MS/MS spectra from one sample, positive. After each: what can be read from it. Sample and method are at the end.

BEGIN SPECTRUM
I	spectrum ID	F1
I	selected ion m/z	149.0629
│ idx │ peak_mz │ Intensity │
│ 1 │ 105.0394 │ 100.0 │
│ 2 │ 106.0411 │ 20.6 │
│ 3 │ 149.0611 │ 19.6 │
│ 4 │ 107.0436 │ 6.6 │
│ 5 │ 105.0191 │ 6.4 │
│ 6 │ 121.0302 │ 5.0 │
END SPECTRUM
Ion formula probably C6H13O2S+. This scan alone may not settle the call. Some main peaks are unassigned, so the spectrum may be mixed. tR 5.6 min.

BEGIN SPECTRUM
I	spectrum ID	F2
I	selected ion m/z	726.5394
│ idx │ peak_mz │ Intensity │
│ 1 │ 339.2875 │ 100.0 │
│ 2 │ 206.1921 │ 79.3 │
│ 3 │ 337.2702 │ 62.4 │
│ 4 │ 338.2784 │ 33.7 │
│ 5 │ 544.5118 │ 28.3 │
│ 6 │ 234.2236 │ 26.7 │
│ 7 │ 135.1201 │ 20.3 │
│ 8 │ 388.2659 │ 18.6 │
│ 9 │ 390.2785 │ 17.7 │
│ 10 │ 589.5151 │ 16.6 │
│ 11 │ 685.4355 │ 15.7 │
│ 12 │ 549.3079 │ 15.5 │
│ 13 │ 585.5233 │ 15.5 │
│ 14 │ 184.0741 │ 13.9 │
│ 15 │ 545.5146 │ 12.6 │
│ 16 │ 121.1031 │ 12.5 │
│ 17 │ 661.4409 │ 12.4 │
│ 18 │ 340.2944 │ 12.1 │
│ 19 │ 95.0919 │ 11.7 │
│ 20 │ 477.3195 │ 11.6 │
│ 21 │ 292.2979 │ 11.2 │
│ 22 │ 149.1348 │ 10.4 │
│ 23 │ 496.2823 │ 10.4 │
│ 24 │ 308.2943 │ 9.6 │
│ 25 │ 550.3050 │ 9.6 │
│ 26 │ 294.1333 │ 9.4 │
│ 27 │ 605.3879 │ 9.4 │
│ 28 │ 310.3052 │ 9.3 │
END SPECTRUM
Ion formula probably C41H77NO7P+. tR 9.2 min.

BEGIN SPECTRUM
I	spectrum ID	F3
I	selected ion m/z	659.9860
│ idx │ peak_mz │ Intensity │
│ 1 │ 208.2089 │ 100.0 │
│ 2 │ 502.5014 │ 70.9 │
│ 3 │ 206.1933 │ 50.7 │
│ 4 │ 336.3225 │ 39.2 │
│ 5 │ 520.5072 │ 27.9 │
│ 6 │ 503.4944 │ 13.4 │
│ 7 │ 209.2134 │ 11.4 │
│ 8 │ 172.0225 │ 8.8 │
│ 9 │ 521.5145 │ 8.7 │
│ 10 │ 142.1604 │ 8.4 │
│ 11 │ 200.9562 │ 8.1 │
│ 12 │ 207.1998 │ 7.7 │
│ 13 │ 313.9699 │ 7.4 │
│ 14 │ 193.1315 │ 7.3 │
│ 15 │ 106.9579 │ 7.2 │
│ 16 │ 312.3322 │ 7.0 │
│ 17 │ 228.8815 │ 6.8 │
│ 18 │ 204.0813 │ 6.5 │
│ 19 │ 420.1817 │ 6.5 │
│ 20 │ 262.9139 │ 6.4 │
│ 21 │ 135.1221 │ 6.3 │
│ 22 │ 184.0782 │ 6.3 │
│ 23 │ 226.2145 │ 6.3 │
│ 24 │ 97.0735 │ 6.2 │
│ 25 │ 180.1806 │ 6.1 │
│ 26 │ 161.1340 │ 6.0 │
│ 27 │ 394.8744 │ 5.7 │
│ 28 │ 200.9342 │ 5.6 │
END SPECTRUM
By mass alone: 161.1340 C12H17+, 142.1604 C9H20N+. tR 12.3 min.

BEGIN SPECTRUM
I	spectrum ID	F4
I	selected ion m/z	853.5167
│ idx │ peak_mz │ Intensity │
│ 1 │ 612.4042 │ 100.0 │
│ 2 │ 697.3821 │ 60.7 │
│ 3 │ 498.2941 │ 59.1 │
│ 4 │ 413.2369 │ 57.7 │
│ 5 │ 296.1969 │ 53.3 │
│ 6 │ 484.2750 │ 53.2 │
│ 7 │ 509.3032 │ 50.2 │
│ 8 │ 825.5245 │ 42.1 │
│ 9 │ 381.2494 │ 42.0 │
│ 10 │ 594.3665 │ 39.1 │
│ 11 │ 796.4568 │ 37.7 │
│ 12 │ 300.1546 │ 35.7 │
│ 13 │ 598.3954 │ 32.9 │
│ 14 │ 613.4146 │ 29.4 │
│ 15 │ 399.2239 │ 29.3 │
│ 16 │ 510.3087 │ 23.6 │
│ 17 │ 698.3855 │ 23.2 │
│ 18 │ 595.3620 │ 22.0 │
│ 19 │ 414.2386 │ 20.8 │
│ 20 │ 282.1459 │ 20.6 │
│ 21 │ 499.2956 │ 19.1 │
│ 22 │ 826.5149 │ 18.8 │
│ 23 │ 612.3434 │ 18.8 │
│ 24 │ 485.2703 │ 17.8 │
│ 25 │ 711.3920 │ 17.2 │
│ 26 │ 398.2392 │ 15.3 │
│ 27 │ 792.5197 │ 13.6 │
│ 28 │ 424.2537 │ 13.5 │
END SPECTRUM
Mass differences fit HCN to 826.5149, CO to 825.5245. tR 5.9 min.

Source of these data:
Organism or sample type: Trachymyrmex septentrionalis
Instrument: impact
Extract: dichloromethane-methanol 2:1
Material: ant
Treatment: control (PBS)
Title: Trachymyrmex septentrionalis fungus garden colonized with Trichoderma sp JKS1879 JKS1921 and JKS1884
Accession: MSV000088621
